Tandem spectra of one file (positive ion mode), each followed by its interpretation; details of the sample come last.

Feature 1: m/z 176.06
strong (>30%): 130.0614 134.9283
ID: Reads as inorganic or metal-containing ion. A better scan would help confirm this. Retention time: 17.6 min.

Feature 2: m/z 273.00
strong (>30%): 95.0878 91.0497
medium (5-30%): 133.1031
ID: Reads as inorganic or metal-containing ion. A better scan would help confirm this. Retention time: 17.6 min.

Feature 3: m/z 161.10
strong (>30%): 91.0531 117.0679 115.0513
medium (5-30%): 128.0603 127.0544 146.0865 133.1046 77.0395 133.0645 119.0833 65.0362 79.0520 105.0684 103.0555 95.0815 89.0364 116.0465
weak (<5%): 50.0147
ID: Unknown. Retention time: 17.6 min.

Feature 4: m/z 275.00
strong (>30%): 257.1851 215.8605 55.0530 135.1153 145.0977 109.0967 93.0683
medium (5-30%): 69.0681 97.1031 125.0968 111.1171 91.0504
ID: Reads as inorganic or metal-containing ion. A better scan would help confirm this. Retention time: 17.6 min.

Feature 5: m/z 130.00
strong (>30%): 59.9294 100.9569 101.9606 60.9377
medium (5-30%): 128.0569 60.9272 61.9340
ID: Reads as inorganic or metal-containing ion. Retention time: 17.6 min.

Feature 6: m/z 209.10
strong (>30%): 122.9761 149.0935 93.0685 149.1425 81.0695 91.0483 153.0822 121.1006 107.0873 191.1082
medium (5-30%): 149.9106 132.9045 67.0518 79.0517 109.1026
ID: Reads as inorganic or metal-containing ion. A better scan would help confirm this. Retention time: 17.6 min.

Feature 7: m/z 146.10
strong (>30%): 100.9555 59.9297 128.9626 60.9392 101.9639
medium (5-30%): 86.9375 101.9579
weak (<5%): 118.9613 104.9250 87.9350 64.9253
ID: Reads as inorganic or metal-containing ion. Retention time: 17.6 min.

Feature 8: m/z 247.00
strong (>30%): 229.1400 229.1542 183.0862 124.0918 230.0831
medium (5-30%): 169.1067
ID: Reads as inorganic or metal-containing ion. A better scan would help confirm this. Retention time: 17.6 min.

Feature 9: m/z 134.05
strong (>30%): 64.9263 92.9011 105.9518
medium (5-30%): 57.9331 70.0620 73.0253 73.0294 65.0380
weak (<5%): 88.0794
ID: Reads as inorganic or metal-containing ion. Retention time: 17.6 min.

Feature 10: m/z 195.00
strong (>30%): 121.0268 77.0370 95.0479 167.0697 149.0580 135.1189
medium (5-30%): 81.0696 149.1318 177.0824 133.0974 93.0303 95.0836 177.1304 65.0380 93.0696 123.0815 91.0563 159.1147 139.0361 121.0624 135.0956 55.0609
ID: No confident match or formula. Retention time: 17.6 min.

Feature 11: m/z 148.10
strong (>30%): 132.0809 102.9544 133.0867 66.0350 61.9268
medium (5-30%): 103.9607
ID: Reads as inorganic or metal-containing ion. A better scan would help confirm this. Retention time: 17.6 min.

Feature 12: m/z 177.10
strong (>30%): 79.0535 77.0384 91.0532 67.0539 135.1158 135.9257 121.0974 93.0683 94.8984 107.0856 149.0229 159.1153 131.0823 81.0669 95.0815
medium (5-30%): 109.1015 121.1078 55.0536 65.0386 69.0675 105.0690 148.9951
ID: Small ions: 121.0974 C4H13N2O2+, 109.1015 C8H13+, 107.0856 C8H11+, 67.0539 C5H7+, 65.0386 C5H5+. Retention time: 17.6 min.

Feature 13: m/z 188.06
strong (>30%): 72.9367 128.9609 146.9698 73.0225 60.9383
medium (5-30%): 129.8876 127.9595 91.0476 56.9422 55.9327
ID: Reads as inorganic or metal-containing ion. A better scan would help confirm this. Retention time: 17.6 min.

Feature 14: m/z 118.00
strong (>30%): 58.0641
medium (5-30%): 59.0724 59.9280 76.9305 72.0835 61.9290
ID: Reads as inorganic or metal-containing ion. A better scan would help confirm this. Retention time: 17.6 min.

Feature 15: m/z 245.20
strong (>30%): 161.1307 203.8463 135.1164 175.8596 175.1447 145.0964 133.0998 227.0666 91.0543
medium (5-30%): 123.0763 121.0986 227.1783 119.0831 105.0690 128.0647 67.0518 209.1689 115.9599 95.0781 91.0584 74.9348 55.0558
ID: Reads as inorganic or metal-containing ion. A better scan would help confirm this. Retention time: 17.6 min.

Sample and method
Organism: Mus musculus
MS platform: ABI Sciex 5600 TripleTOF
Sample: genotype: wild type; treatment: none (chow diet); material: serum; chromatography: Reversed phase; ACQUITY UPLC BEH C18 (100 x 2.1mm,1.7um)
Title: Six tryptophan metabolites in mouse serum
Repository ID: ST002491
